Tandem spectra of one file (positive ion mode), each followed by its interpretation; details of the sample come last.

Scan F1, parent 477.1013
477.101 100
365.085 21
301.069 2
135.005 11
Tentative composition C20H22NaO12+. A better scan would help confirm this. (p = 0.79). tR 255 s.
Possible structures for C20H22O12 [M+Na]+ (probability): COc1cc(C(=O)OCC2OC(Oc3coccc3=O)C(O)C(O)C2O)cc(OC)c1O (0.12); other (0.88)
Peaks: 135.005 C5H4NaO3+; 301.069 C14H14NaO6+; 365.085 C15H18NaO9+; 477.101 precursor

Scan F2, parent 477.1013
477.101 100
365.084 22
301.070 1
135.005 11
Tentative composition C20H22NaO12+. (p = 0.81). tR 256 s.
Possible structures for C20H22O12 [M+Na]+ (probability): COc1cc(C(=O)OCC2OC(Oc3coccc3=O)C(O)C(O)C2O)cc(OC)c1O (0.16); other (0.84)
Peaks: 135.005 C5H4NaO3+; 301.070 C16H13O6+; 365.084 C15H18NaO9+; 477.101 precursor

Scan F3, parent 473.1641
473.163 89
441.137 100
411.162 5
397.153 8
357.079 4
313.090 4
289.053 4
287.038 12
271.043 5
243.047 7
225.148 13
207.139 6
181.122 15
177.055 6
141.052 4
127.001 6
Tentative composition C19H30NaO12+. (p = 0.65). tR 261 s.
Peaks: 127.001 C3H4NaO4+; 177.055 C10H9O3+; 181.122 C11H17O2+; 207.139 C13H19O2+; 225.148 C13H21O3+; 243.047 C8H12NaO7+; 271.043 C9H12NaO8+; 287.038 C9H12NaO9+; 289.053 C9H14NaO9+; 313.090 C12H18NaO8+; 411.162 C18H28NaO9+ (loss of CH2O3); 441.137 C18H26NaO11+ (loss of CH4O); 473.163 precursor

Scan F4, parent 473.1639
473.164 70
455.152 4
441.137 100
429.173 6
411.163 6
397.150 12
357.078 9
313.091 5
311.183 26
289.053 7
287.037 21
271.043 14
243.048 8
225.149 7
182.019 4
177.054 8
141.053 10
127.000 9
Tentative composition C19H30NaO12+. (p = 0.65). tR 262 s.
Peaks: 127.000 C3H4NaO4+; 141.053 C5H10NaO3+; 177.054 C10H9O3+; 225.149 C13H21O3+; 243.048 C8H12NaO7+; 271.043 C9H12NaO8+; 287.037 C9H12NaO9+; 289.053 C9H14NaO9+; 311.183 C15H28NaO5+; 313.091 C12H18NaO8+; 357.078 C13H18NaO10+; 397.150 C19H25O9+ (loss of H5NaO3); 411.163 C18H28NaO9+ (loss of CH2O3); 429.173 C18H30NaO10+ (loss of CO2); 441.137 C18H26NaO11+ (loss of CH4O); 455.152 C19H28NaO11+ (loss of H2O); 473.164 precursor

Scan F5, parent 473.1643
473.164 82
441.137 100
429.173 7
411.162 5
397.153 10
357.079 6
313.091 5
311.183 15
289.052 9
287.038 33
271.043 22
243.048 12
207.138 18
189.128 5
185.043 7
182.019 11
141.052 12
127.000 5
Tentative composition C19H30NaO12+. (p = 0.65). tR 264 s.
Peaks: 127.000 C3H4NaO4+; 141.052 C5H10NaO3+; 185.043 C6H10NaO5+; 189.128 C13H17O+; 207.138 C13H19O2+; 243.048 C8H12NaO7+; 271.043 C9H12NaO8+; 287.038 C9H12NaO9+; 289.052 C9H14NaO9+; 311.183 C15H28NaO5+; 313.091 C14H17O8+; 357.079 C13H18NaO10+; 411.162 C18H28NaO9+ (loss of CH2O3); 429.173 C18H30NaO10+ (loss of CO2); 441.137 C18H26NaO11+ (loss of CH4O); 473.164 precursor

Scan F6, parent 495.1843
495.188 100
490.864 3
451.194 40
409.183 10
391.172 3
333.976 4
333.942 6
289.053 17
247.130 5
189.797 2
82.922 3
Losses from the precursor: CO2 to 451.194, C3H2O3 to 409.183. Candidate ion formulas, none certain: C22H32NaO11+, score 0.55. The first would be C22H32O11 as [M+Na]+. If C22H32NaO11+: fragment formulas: 451.194 C21H32NaO9+, 409.183 C19H30NaO8+, 391.172 C19H28NaO7+, 289.053 C9H14NaO9+, 247.130 C13H20NaO3+. tR 265 s.

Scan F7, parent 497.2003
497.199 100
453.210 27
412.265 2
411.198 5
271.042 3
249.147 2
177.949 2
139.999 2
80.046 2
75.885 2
Likely formula C22H34O11 ([M+Na]+, ion C22H34NaO11+). (p = 0.88). tR 266 s.
Peaks: 249.147 C13H22NaO3+; 271.042 C9H12NaO8+; 411.198 C19H32NaO8+ (loss of C3H2O3); 453.210 C21H34NaO9+ (loss of CO2); 497.199 precursor

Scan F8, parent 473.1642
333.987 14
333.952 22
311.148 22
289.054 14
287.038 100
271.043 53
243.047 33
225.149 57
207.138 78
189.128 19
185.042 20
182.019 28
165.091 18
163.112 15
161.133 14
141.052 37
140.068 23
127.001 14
Likely formula C19H30O12 ([M+Na]+, ion C19H30NaO12+). Another ion of the same compound would help confirm this. (p = 0.85). tR 266 s.
Peaks: 127.001 C3H4NaO4+; 141.052 C5H10NaO3+; 161.133 C12H17+; 163.112 C11H15O+; 165.091 C10H13O2+; 185.042 C6H10NaO5+; 189.128 C13H17O+; 207.138 C13H19O2+; 225.149 C13H21O3+; 243.047 C8H12NaO7+; 271.043 C9H12NaO8+; 287.038 C9H12NaO9+; 289.054 C9H14NaO9+

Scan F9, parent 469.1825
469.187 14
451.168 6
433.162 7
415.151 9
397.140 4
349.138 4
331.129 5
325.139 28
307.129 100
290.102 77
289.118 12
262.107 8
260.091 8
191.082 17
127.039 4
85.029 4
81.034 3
Tentative composition C21H29N2O10+. A better scan would help confirm this. (p = 0.82). tR 267 s.
Peaks: 85.029 C4H5O2+; 127.039 C6H7O3+; 191.082 C10H11N2O2+; 260.091 C14H14NO4+; 262.107 C14H16NO4+; 289.118 C15H17N2O4+; 290.102 C15H16NO5+; 307.129 C15H19N2O5+; 325.139 C15H21N2O6+; 331.129 C17H19N2O5+; 397.140 C21H21N2O6+ (loss of H8O4); 415.151 C21H23N2O7+ (loss of 3 H2O); 433.162 C21H25N2O8+ (loss of 2 H2O); 469.187 precursor

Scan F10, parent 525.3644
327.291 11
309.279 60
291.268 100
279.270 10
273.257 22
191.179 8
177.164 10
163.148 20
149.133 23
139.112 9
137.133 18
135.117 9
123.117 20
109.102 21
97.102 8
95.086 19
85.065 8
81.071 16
Low-mass fragments fit 163.148 C12H19+, 149.133 C11H17+, 139.112 C9H15O+, 137.133 C10H17+, 135.117 C10H15+, 123.117 C9H15+, 109.102 C8H13+, 97.102 C7H13+, 95.086 C7H11+, 85.065 C5H9O+, 81.071 C6H9+. Candidate ion formulas, none certain: C27H49N4O6+, score 0.11. tR 271 s.

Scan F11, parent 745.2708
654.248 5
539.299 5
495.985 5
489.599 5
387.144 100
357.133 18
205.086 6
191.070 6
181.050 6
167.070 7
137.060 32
Tentative composition C36H42N4NaO12+. Another ion of the same compound would help confirm this. (p = 0.79). tR 276 s.
Peaks: 137.060 C8H9O2+; 167.070 C9H11O3+; 191.070 C11H11O3+; 205.086 C12H13O3+; 654.248 C36H36N3O9+ (loss of H6NNaO3)

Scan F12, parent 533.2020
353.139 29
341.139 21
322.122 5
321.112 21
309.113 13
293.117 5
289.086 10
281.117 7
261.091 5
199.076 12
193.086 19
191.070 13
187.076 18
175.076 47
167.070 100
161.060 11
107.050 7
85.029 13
Tentatively COc1cc(C2Oc3c(OC)cc(C=CCO)cc3C2COC2OC(CO)C(O)C(O)C2O)cc(OC)c1O or a related isomer (C27H34O12, [M+H-H2O]+). (p = 0.52). tR 279 s.
Peaks: 85.029 C4H5O2+; 107.050 C7H7O+; 161.060 C10H9O2+; 167.070 C9H11O3+; 175.076 C11H11O2+; 187.076 C12H11O2+; 191.070 C11H11O3+; 193.086 C11H13O3+; 199.076 C13H11O2+; 261.091 C18H13O2+; 281.117 C18H17O3+; 289.086 C19H13O3+; 293.117 C19H17O3+; 309.113 C19H17O4+; 321.112 C20H17O4+; 341.139 C20H21O5+; 353.139 C21H21O5+

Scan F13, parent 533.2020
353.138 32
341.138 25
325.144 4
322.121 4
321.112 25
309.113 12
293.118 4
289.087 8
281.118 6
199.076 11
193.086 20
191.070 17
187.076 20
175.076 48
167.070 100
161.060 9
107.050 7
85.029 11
Tentatively COc1cc(C2Oc3c(OC)cc(C=CCO)cc3C2COC2OC(CO)C(O)C(O)C2O)cc(OC)c1O or a related isomer (C27H34O12, [M+H-H2O]+). (p = 0.52). tR 281 s.
Peaks: 85.029 C4H5O2+; 107.050 C7H7O+; 161.060 C10H9O2+; 167.070 C9H11O3+; 175.076 C11H11O2+; 187.076 C12H11O2+; 191.070 C11H11O3+; 193.086 C11H13O3+; 199.076 C13H11O2+; 281.118 C18H17O3+; 289.087 C19H13O3+; 293.118 C19H17O3+; 309.113 C19H17O4+; 321.112 C20H17O4+; 325.144 C20H21O4+; 341.138 C20H21O5+; 353.138 C21H21O5+

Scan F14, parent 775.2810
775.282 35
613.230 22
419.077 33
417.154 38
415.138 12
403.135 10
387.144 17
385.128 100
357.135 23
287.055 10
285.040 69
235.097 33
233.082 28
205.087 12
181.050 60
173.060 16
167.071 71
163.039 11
Tentative composition C38H47O17+. (p = 0.81). tR 282 s.
Peaks: 163.039 C9H7O3+; 167.071 C9H11O3+; 173.060 C11H9O2+; 181.050 C9H9O4+; 205.087 C12H13O3+; 233.082 C13H13O4+; 235.097 C13H15O4+; 285.040 C15H9O6+; 287.055 C15H11O6+; 357.135 C20H21O6+; 385.128 C21H21O7+; 387.144 C21H23O7+; 415.138 C22H23O8+; 417.154 C22H25O8+; 419.077 C23H15O8+; 613.230 C32H37O12+; 775.282 precursor

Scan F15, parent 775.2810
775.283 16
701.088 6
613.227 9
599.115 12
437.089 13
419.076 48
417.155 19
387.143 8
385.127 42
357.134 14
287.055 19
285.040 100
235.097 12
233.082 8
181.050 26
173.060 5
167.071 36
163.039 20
Tentative composition C38H47O17+. (p = 0.81). tR 284 s.
Peaks: 163.039 C9H7O3+; 167.071 C9H11O3+; 173.060 C11H9O2+; 181.050 C9H9O4+; 233.082 C13H13O4+; 235.097 C13H15O4+; 285.040 C15H9O6+; 287.055 C15H11O6+; 357.134 C20H21O6+; 417.155 C22H25O8+; 419.076 C23H15O8+; 437.089 C23H17O9+; 613.227 C32H37O12+; 775.283 precursor

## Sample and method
Sample origin: Monarda punctata
Acquired on: Orbitrap Fusion
Material: leaf
Setting: botanical garden, adult live plants
Study: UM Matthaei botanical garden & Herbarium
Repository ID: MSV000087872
